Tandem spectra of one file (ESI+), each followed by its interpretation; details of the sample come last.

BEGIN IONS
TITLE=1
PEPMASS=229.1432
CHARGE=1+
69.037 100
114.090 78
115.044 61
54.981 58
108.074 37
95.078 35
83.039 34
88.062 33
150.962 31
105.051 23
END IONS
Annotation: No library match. Formula: undetermined. Retention time: 2801 s.

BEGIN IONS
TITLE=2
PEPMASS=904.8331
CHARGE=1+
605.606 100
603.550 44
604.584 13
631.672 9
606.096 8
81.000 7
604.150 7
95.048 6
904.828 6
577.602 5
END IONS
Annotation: Tentative composition C57H110NO6+. Retention time: 2803 s.

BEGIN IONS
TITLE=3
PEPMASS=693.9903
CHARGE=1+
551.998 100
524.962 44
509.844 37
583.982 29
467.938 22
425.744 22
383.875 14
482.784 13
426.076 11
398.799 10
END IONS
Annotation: Likely inorganic or metal-containing ion. Retention time: 2801 s.

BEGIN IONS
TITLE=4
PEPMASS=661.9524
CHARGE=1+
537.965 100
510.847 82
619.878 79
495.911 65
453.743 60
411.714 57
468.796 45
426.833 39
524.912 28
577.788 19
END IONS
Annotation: Likely inorganic or metal-containing ion. Retention time: 2802 s.

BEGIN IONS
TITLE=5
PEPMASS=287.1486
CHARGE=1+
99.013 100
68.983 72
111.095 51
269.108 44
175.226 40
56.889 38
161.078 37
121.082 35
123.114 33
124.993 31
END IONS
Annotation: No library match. Formula: undetermined. Retention time: 2802 s.

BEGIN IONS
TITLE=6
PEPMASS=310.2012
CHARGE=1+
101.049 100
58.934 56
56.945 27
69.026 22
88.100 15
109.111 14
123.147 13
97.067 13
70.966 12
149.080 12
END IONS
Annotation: Tentative composition C17H28NO4+. Some main peaks are unassigned, so the spectrum may be mixed. Retention time: 2801 s.

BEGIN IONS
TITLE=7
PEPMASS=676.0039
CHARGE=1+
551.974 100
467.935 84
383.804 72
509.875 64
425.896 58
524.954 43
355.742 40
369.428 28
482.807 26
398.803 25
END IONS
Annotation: Likely inorganic or metal-containing ion. Retention time: 2802 s.

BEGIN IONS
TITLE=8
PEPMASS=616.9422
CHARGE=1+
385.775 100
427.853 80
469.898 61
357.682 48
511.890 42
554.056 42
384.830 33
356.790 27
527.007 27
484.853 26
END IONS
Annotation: Likely inorganic or metal-containing ion. Retention time: 2801 s.

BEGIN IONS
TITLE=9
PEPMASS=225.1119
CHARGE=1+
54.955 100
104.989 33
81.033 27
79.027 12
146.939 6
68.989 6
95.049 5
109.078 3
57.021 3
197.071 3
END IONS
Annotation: The ion is C12H17O4+. A better scan would help confirm this. Retention time: 2803 s.

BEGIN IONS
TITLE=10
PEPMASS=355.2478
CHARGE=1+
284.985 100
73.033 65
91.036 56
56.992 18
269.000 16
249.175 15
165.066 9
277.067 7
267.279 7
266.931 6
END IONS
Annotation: Tentative composition C20H35O5+. Another ion of the same compound would help confirm this. Some main peaks are unassigned, so the spectrum may be mixed. Retention time: 2801 s.

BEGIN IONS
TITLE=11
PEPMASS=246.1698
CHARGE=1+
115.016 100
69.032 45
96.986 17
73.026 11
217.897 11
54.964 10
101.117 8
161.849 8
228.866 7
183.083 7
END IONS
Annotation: Tentative composition C12H24NO4+. A better scan would help confirm this. Some main peaks are unassigned, so the spectrum may be mixed. Retention time: 2803 s.

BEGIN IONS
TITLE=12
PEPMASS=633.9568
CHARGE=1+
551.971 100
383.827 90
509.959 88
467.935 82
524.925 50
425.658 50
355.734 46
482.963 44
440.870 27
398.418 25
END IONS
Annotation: Likely inorganic or metal-containing ion. Retention time: 2802 s.

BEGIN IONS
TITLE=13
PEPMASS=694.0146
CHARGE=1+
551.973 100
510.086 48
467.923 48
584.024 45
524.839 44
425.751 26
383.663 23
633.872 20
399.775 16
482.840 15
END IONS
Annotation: Likely inorganic or metal-containing ion. Retention time: 2802 s.

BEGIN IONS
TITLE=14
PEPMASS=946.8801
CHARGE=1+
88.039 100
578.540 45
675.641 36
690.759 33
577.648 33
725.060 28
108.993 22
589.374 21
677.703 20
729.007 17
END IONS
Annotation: Tentative composition C60H116NO6+. Retention time: 2803 s.

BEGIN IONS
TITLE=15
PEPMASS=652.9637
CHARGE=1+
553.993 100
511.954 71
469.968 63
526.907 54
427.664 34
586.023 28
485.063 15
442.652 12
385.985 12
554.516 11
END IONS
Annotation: Likely inorganic or metal-containing ion. Retention time: 2801 s.

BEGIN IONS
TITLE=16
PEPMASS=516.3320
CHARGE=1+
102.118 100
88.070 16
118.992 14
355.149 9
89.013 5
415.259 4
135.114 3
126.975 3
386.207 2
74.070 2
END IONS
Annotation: Tentative composition C30H46NO6+. A better scan would help confirm this. Some main peaks are unassigned, so the spectrum may be mixed. Retention time: 2802 s.

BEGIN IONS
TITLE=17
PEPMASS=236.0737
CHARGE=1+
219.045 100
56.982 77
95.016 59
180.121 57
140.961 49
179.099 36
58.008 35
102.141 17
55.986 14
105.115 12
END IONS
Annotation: Tentative composition C12H14NO2S+. A better scan would help confirm this. Retention time: 2802 s.

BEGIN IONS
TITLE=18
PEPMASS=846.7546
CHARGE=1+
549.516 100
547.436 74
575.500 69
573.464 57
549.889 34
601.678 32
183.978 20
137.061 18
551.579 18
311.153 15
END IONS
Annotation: The ion is C53H100NO6+. Retention time: 2801 s.

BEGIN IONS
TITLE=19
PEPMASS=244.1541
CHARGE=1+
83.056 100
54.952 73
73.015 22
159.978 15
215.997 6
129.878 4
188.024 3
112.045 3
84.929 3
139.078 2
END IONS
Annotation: Tentative composition C12H22NO4+. A better scan would help confirm this. Some main peaks are unassigned, so the spectrum may be mixed. Retention time: 2803 s.

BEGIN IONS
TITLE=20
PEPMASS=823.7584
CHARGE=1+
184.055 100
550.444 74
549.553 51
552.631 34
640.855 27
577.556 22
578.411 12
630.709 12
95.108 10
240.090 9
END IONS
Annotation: Tentative composition C51H100NO6+. What was isolated is the M+1 isotope of that ion. Retention time: 2802 s.

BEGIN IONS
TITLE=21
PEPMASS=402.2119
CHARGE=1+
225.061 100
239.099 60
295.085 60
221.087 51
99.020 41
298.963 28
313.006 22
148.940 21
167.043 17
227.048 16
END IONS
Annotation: Likely siloxane background ion. A better scan would help confirm this. Retention time: 2801 s.

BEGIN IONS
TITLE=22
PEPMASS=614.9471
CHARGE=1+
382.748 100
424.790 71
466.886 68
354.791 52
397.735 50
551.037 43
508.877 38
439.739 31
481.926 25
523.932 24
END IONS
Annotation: Likely inorganic or metal-containing ion. Retention time: 2802 s.

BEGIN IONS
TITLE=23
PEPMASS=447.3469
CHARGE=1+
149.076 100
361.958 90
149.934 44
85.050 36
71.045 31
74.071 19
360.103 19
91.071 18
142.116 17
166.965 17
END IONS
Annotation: Tentative composition C28H47O4+. Some main peaks are unassigned, so the spectrum may be mixed. Retention time: 2801 s.

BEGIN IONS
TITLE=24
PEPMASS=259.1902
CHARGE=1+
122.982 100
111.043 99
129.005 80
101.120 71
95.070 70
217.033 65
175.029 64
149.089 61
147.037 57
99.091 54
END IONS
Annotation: Tentative composition C14H27O4+. Some main peaks are unassigned, so the spectrum may be mixed. Retention time: 2801 s.

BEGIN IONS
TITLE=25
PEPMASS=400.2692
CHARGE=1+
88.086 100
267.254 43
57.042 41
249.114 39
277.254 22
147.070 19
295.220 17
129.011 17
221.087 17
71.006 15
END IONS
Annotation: Tentative composition C21H38NO6+. Some main peaks are unassigned, so the spectrum may be mixed. Retention time: 2801 s.

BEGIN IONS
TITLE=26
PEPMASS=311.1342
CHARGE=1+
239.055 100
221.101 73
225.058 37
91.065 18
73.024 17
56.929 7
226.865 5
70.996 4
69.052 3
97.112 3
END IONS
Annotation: Likely siloxane background ion. A better scan would help confirm this. Retention time: 2803 s.

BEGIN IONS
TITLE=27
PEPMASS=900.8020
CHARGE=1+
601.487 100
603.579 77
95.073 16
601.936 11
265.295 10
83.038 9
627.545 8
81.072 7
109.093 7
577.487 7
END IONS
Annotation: Tentative composition C57H106NO6+. Retention time: 2802 s.

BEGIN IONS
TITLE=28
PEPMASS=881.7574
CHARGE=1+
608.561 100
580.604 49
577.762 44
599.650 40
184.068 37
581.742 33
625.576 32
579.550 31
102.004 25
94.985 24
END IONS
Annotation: Tentative composition C55H102NaO6+. Another ion of the same compound would help confirm this. Retention time: 2802 s.

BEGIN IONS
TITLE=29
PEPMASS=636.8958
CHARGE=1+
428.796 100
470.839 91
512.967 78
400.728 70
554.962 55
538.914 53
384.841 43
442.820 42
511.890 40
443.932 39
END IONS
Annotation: Likely inorganic or metal-containing ion. Retention time: 2802 s.

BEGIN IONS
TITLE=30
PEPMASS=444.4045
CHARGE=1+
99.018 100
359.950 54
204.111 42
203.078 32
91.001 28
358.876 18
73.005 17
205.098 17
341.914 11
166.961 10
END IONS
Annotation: Tentative composition C26H54NO4+. Some main peaks are unassigned, so the spectrum may be mixed. Retention time: 2802 s.

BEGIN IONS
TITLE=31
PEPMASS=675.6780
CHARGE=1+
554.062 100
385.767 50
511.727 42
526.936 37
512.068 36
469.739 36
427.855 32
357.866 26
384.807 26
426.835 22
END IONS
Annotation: Likely inorganic or metal-containing ion. Retention time: 2803 s.

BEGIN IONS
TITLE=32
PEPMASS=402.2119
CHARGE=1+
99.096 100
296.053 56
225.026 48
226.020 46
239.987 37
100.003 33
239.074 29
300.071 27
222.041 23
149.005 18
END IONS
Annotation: Likely siloxane background ion. A better scan would help confirm this. Retention time: 2803 s.

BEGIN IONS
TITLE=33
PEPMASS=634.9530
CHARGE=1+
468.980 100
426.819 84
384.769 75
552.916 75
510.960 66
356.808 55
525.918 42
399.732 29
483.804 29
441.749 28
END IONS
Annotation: Likely inorganic or metal-containing ion. Retention time: 2802 s.

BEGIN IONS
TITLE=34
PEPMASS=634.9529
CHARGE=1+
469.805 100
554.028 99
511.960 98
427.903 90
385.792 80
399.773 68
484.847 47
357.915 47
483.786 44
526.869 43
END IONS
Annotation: Likely inorganic or metal-containing ion. Retention time: 2803 s.

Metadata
Sample origin: Homo sapiens
MS platform: Orbitrap Eclipse
Sample: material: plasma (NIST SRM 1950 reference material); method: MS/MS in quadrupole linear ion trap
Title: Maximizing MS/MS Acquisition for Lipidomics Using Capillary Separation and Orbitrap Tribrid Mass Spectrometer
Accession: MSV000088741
